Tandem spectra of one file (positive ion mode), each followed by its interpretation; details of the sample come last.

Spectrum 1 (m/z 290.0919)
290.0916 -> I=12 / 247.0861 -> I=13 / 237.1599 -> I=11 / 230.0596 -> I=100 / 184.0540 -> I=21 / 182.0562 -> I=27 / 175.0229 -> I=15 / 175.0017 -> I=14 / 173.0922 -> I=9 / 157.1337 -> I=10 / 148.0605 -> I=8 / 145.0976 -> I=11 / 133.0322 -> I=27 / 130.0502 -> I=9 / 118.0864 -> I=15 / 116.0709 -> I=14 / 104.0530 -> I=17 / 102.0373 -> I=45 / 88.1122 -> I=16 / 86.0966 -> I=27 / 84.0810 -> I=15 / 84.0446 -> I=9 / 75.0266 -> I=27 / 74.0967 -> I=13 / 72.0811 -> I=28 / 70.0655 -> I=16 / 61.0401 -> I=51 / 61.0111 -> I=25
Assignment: Precursor loses HNCO to 247.0861. Fragments with one fitting formula: 173.0922 C7H13N2O3+, 157.1337 C8H17N2O+, 145.0976 C6H13N2O2+, 130.0502 C5H8NO3+, 118.0864 C5H12NO2+, 116.0709 C5H10NO2+, 88.1122 C5H14N+, 86.0966 C5H12N+, 84.0810 C5H10N+, 84.0446 C4H6NO+, 74.0967 C4H12N+, 72.0811 C4H10N+, 70.0655 C4H8N+. Tentative formulas, best first: C9H16N5O4S+ 0.36. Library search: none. tR 0.4 min.

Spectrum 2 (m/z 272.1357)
272.1360 -> I=21 (C10H18N5O4+ (precursor)) / 229.1297 -> I=11 (C9H17N4O3+) / 213.1073 -> I=9 / 212.1034 -> I=100 (C9H14N3O3+) / 203.1396 -> I=3 / 192.9111 -> I=2 / 186.1239 -> I=5 (C8H16N3O2+) / 184.1087 -> I=3 / 167.1010 -> I=4 / 166.0978 -> I=38 (C8H12N3O+) / 156.0407 -> I=2 / 141.1029 -> I=3 / 140.1075 -> I=2 / 130.0865 -> I=6 (C6H12NO2+) / 110.0350 -> I=4 / 100.0507 -> I=6 (C3H6N3O+) / 98.0603 -> I=4 (C5H8NO+) / 98.0351 -> I=4 / 96.0810 -> I=2 / 86.0966 -> I=5 (C5H12N+) / 84.0810 -> I=7 (C5H10N+) / 81.0337 -> I=2 / 74.0239 -> I=5 (C2H4NO2+) / 72.0811 -> I=4 (C4H10N+) / 70.0655 -> I=6 (C4H8N+) / 69.0703 -> I=5 (C5H9+) / 69.0451 -> I=5 (C3H5N2+) / 61.0401 -> I=28
Assignment: Likely formula C10H17N5O4 ([M+H]+, ion C10H18N5O4+). Likely class: Carboxylic acids and derivatives. Confidence 0.86. tR 0.4 min.

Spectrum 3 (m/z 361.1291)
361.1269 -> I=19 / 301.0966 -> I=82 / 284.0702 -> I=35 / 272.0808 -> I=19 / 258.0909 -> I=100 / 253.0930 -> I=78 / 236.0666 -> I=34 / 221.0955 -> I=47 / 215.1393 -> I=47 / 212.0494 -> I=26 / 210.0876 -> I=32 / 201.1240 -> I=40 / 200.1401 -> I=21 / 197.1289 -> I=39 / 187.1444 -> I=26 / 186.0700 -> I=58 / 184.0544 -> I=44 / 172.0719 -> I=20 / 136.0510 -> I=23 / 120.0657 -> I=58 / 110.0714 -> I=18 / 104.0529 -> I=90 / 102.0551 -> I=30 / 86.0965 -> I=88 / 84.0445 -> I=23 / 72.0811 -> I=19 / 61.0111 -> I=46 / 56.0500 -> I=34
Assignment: Fragments with one fitting formula: 172.0719 C6H10N3O3+, 120.0657 C4H10NO3+, 110.0714 C5H8N3+, 102.0551 C4H8NO2+, 86.0965 C5H12N+, 84.0445 C4H6NO+, 72.0811 C4H10N+, 56.0500 C3H6N+. Formula: undetermined. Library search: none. tR 0.5 min.

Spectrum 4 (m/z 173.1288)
173.1288 -> I=13 (C8H17N2O2+ (precursor)) / 157.1417 -> I=12 / 156.1385 -> I=100 / 149.9613 -> I=6 / 149.9405 -> I=4 / 146.9617 -> I=7 / 131.1183 -> I=44 (C6H15N2O+) / 128.9511 -> I=12 / 128.1437 -> I=6 / 128.1074 -> I=5 (C7H14NO+) / 123.9456 -> I=4 / 116.0708 -> I=7 (C5H10NO2+) / 115.0949 -> I=6 / 114.0916 -> I=95 (C6H12NO+) / 113.1075 -> I=9 (C6H13N2+) / 101.1155 -> I=5 / 100.1122 -> I=15 (C6H14N+) / 100.0758 -> I=9 (C5H10NO+) / 86.0966 -> I=63 (C5H12N+) / 85.0649 -> I=4 (C5H9O+) / 74.0967 -> I=13 (C4H12N+) / 72.0811 -> I=58 (C4H10N+) / 72.0447 -> I=4 (C3H6NO+) / 70.0655 -> I=11 (C4H8N+) / 60.0561 -> I=6 / 60.0448 -> I=5 (C2H6NO+) / 57.0704 -> I=19 (C4H9+) / 55.9349 -> I=4
Assignment: Likely formula C8H16N2O2 ([M+H]+, ion C8H17N2O2+). Likely class: Carboxylic acids and derivatives. Confidence 0.95. tR 0.5 min.
Chance of each structure for C8H16N2O2 [M+H]+: 0.30 N-(4-acetamidobutyl)acetamide, CC(=O)NCCCCNC(C)=O | 0.03 N-(5-formamidopentyl)acetamide, CC(=O)NCCCCCNC=O (in silico) | 0.67 something else

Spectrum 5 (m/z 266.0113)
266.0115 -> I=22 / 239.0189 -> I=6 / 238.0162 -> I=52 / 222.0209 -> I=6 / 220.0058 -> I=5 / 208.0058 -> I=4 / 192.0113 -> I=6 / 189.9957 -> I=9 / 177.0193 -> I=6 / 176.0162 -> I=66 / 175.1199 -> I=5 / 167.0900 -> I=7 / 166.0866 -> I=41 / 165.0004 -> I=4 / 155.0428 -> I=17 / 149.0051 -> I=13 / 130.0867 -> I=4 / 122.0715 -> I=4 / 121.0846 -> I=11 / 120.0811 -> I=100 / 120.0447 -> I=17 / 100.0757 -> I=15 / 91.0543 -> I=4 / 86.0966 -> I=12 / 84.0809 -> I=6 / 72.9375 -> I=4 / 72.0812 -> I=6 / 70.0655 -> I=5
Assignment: Precursor loses CO to 238.0162. Formula: undetermined. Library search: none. tR 0.5 min.

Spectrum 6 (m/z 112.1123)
112.1123 -> I=57 (C7H14N+ (precursor)) / 108.9586 -> I=6 / 107.0010 -> I=3 / 96.0889 -> I=7 / 96.0809 -> I=12 (C6H10N+) / 95.0856 -> I=100 (C7H11+) / 95.0493 -> I=3 / 93.0700 -> I=4 / 90.9478 -> I=37 / 89.0020 -> I=4 / 88.9524 -> I=3 / 88.0043 -> I=2 / 84.0809 -> I=2 / 84.0445 -> I=2 / 83.0493 -> I=3 / 72.9374 -> I=82 / 70.9421 -> I=7 / 70.0655 -> I=17 (C4H8N+) / 70.0291 -> I=3 / 69.0702 -> I=4 (C5H9+) / 68.0498 -> I=3 / 67.0546 -> I=16 (C5H7+) / 56.0500 -> I=2 / 55.0547 -> I=4
Assignment: Likely formula C7H13N ([M+H]+, ion C7H14N+). Confidence 0.83. tR 0.6 min.

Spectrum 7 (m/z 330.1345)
330.1340 -> I=100 (C18H20NO5+ (precursor)) / 287.1155 -> I=9 (C16H17NO4+•) / 243.1212 -> I=5 / 242.1177 -> I=19 (C15H16NO2+) / 228.1019 -> I=4 (C14H14NO2+) / 227.0941 -> I=18 (C14H13NO2+•) / 215.1388 -> I=3 / 213.1604 -> I=4 / 185.1654 -> I=5 / 183.8149 -> I=3 / 134.8419 -> I=4 / 122.0968 -> I=8 (C8H12N+) / 116.0709 -> I=3 (C5H10NO2+) / 111.0444 -> I=4 (C6H7O2+) / 105.0702 -> I=6 (C8H9+) / 91.8888 -> I=5 / 88.8710 -> I=3 / 86.0965 -> I=20 (C5H12N+) / 84.0810 -> I=3 (C5H10N+) / 82.0273 -> I=3 / 72.0812 -> I=8 (C4H10N+) / 70.0654 -> I=3 (C4H8N+)
Assignment: Best ion formula, uncertain: C18H20NO5+. Confidence 0.79. tR 0.7 min.

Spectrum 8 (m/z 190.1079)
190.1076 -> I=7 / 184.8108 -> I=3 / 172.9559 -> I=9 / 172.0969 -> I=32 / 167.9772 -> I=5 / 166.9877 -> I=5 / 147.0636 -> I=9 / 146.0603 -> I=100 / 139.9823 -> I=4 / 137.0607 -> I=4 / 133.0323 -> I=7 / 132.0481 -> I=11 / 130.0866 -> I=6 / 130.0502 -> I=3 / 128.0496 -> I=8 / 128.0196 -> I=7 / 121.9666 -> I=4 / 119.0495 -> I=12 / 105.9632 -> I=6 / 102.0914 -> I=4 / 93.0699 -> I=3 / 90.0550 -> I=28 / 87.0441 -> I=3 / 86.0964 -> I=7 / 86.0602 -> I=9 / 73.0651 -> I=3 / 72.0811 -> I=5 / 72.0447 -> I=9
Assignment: Best ion formula, uncertain: C8H16NO4+. Much of the strong signal is not assigned to this ion. tR 0.8 min.

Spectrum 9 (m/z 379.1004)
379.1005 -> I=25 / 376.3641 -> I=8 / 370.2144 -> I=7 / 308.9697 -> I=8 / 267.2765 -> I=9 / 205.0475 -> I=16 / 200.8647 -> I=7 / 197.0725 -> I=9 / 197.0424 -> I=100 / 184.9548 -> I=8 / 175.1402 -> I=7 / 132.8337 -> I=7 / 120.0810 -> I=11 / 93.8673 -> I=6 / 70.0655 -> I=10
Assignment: Fragments with one fitting formula: 120.0810 C8H10N+, 70.0655 C4H8N+. Formula: undetermined. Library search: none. tR 0.9 min.

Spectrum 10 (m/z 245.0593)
245.0602 -> I=8 (C9H13N2O4S+ (precursor)) / 226.1808 -> I=4 / 199.0551 -> I=5 / 197.0752 -> I=3 / 188.0712 -> I=10 / 170.0273 -> I=27 (C7H8NO2S+) / 164.0472 -> I=4 / 156.1022 -> I=4 / 150.0906 -> I=3 / 143.0359 -> I=7 / 142.0324 -> I=100 (C6H8NOS+) / 137.8191 -> I=3 / 114.0664 -> I=25 / 114.0376 -> I=8 (C5H8NS+) / 104.8669 -> I=3 / 91.8887 -> I=4 / 86.0966 -> I=4 / 80.0497 -> I=3 / 72.0811 -> I=7 (C4H10N+) / 70.0656 -> I=3 / 66.8872 -> I=2 / 60.0356 -> I=3 / 58.9850 -> I=3 / 56.0500 -> I=3
Assignment: Likely formula C9H12N2O4S ([M+H]+, ion C9H13N2O4S+). Likely class: Carboxylic acids and derivatives. Confidence 0.72. tR 1.0 min.

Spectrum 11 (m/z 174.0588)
158.0030 -> I=16 / 151.9374 -> I=24 / 144.9664 -> I=7 / 134.0034 -> I=6 / 133.9270 -> I=7 / 132.0035 -> I=5 / 130.0656 -> I=6 / 129.0913 -> I=10 / 128.1438 -> I=24 / 125.0028 -> I=52 / 122.0196 -> I=7 / 116.0710 -> I=8 (C5H10NO2+) / 106.9920 -> I=23 / 105.0565 -> I=9 / 104.0530 -> I=100 (C4H10NS+) / 100.1123 -> I=29 / 98.0602 -> I=27 (C5H8NO+) / 97.0078 -> I=10 / 91.9189 -> I=5 / 91.0641 -> I=6 / 87.0442 -> I=32 (C4H7O2+) / 86.0966 -> I=10 (C5H12N+) / 86.0601 -> I=7 (C4H8NO+) / 72.0812 -> I=15 (C4H10N+) / 69.0339 -> I=9 (C4H5O+) / 61.0111 -> I=49 (C2H5S+) / 60.0561 -> I=7 / 56.0500 -> I=59 (C3H6N+)
Assignment: [M+H-H2O]+ of C7H13NO3S; a weak lead is N-acetyl-dl-methionine, CSCCC(NC(C)=O)C(=O)O or something close to it. Confidence 0.52. tR 1.1 min.
Chance of each structure for C7H13NO3S [M+H-H2O]+: 0.43 N-acetyl-dl-methionine, CSCCC(NC(C)=O)C(=O)O | 0.57 something else

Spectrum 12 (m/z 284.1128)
165.0550 -> I=15 (C9H9O3+) / 141.1027 -> I=6 / 124.0478 -> I=7 / 123.0443 -> I=61 (C7H7O2+) / 120.0658 -> I=100 (C4H10NO3+) / 110.0601 -> I=5 (C6H8NO+) / 102.0550 -> I=47 (C4H8NO2+) / 99.0442 -> I=7 (C5H7O2+) / 95.0858 -> I=9 (C7H11+) / 93.0698 -> I=7 (C7H9+) / 89.0598 -> I=11 (C4H9O2+) / 86.0965 -> I=7 (C5H12N+) / 81.0700 -> I=8 (C6H9+) / 74.0603 -> I=54 (C3H8NO+) / 56.0500 -> I=9 (C3H6N+)
Assignment: Likely CC(O)C(NC(=O)CCc1ccc(O)c(O)c1)C(=O)O (C13H17NO6, [M+H]+). Likely class: Carboxylic acids and derivatives. Confidence 0.73. tR 1.1 min.
Chance of each structure for C13H17NO6 [M+H]+: 0.73 CC(O)C(NC(=O)CCc1ccc(O)c(O)c1)C(=O)O | 0.27 something else

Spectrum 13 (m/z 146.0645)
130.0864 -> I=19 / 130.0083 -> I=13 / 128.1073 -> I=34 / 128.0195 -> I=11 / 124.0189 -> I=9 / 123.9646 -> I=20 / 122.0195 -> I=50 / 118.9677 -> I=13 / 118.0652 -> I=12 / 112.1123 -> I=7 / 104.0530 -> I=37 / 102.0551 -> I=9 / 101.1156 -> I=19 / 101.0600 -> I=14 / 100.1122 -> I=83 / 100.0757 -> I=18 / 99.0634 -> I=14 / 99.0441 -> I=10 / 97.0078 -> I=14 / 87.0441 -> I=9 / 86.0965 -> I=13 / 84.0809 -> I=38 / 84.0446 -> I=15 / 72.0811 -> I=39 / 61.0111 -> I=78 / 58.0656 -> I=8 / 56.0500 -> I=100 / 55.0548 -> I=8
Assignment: Precursor loses C2H2O to 104.0530. Fragments with one fitting formula: 100.0757 C5H10NO+, 86.0965 C5H12N+, 84.0809 C5H10N+, 84.0446 C4H6NO+, 72.0811 C4H10N+, 58.0656 C3H8N+, 56.0500 C3H6N+, 55.0548 C4H7+. Formula: undetermined. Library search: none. tR 1.1 min.

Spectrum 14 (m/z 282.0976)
236.0925 -> I=13 (C12H14NO4+) / 218.0817 -> I=23 (C12H12NO3+) / 200.2014 -> I=8 / 200.0713 -> I=7 (C12H10NO2+) / 182.0816 -> I=14 (C9H12NO3+) / 171.1525 -> I=5 / 165.0547 -> I=26 (C9H9O3+) / 164.0525 -> I=5 / 147.0442 -> I=9 (C9H7O2+) / 140.0782 -> I=4 / 137.0794 -> I=6 / 136.0761 -> I=100 (C8H10NO+ tyrosine immonium) / 133.0863 -> I=5 / 125.0603 -> I=5 (C7H9O2+) / 123.0445 -> I=10 (C7H7O2+) / 119.0495 -> I=10 (C8H7O+) / 101.0235 -> I=16 (C4H5O3+) / 89.0597 -> I=6 (C4H9O2+) / 87.0441 -> I=6 (C4H7O2+) / 81.0702 -> I=7 (C6H9+) / 73.0288 -> I=7 (C3H5O2+) / 71.0858 -> I=6 (C5H11+)
Assignment: Likely O=C(O)CCC(=O)NC(Cc1ccc(O)cc1)C(=O)O (C13H15NO6, [M+H]+). Likely class: Carboxylic acids and derivatives. Confidence 0.72. tR 1.6 min.
Chance of each structure for C13H15NO6 [M+H]+: 0.72 O=C(O)CCC(=O)NC(Cc1ccc(O)cc1)C(=O)O | 0.28 something else

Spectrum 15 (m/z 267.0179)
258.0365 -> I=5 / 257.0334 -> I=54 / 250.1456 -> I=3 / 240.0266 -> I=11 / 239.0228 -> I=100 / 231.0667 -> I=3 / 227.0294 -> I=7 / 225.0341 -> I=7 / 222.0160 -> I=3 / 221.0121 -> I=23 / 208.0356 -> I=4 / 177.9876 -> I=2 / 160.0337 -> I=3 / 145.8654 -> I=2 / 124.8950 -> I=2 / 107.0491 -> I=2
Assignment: Precursor loses CO to 239.0228, CH2O2 to 221.0121. Formula: undetermined. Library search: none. tR 1.8 min.

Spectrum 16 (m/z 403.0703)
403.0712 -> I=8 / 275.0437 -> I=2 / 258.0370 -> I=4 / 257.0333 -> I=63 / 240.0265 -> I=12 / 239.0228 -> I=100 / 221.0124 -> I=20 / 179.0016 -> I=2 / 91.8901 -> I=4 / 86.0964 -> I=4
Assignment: Tentative formulas, best first: C16H19O10S+ 0.42. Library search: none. tR 1.9 min.

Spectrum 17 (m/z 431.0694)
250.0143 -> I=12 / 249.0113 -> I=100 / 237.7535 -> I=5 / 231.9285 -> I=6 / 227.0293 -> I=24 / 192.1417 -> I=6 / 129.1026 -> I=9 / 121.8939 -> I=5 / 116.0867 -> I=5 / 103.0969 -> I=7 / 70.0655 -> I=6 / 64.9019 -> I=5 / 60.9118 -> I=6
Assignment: Fragments with one fitting formula: 129.1026 C6H13N2O+, 70.0655 C4H8N+. Formula: undetermined. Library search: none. tR 1.9 min.

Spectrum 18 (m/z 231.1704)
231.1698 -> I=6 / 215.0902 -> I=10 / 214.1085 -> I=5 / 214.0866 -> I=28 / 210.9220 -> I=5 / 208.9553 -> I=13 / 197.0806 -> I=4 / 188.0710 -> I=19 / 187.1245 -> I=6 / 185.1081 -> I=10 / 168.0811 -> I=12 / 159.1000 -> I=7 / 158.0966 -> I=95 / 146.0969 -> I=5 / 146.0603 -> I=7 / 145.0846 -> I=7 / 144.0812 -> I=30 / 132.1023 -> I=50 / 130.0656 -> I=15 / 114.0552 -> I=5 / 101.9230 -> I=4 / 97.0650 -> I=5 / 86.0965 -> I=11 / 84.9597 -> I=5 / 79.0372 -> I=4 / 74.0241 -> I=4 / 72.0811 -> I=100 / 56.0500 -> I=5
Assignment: Likely formula C11H22N2O3 ([M+H]+, ion C11H23N2O3+). Much of the strong signal is not assigned to this ion. tR 2.0 min.

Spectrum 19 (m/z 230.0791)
230.0792 -> I=19 (C11H13NNaO3+ (precursor)) / 214.1081 -> I=3 / 214.0867 -> I=25 / 208.9553 -> I=8 / 188.0709 -> I=25 (C11H10NO2+) / 168.0811 -> I=11 / 167.9913 -> I=3 / 159.0999 -> I=4 / 158.0966 -> I=100 / 154.0655 -> I=5 (C11H8N+) / 148.9011 -> I=3 / 146.0604 -> I=9 (C9H8NO+) / 144.0811 -> I=12 (C10H10N+) / 132.1021 -> I=9 / 130.0655 -> I=15 (C9H8N+) / 114.0553 -> I=7 (C5H8NO2+) / 86.0966 -> I=13 / 72.0811 -> I=19 (C4H10N+) / 70.0655 -> I=21 (C4H8N+) / 60.0133 -> I=3 / 56.0502 -> I=3
Assignment: Best ion formula, uncertain: C11H13NNaO3+. Another ion of the same compound would help confirm this. Confidence 0.76. tR 2.1 min.

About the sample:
Organism: Homo sapiens
Mass spectrometer: Q Exactive
Preparation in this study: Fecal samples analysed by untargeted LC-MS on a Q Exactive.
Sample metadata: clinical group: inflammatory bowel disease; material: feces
Data set: IBD Stool Samples Metabolomics
Repository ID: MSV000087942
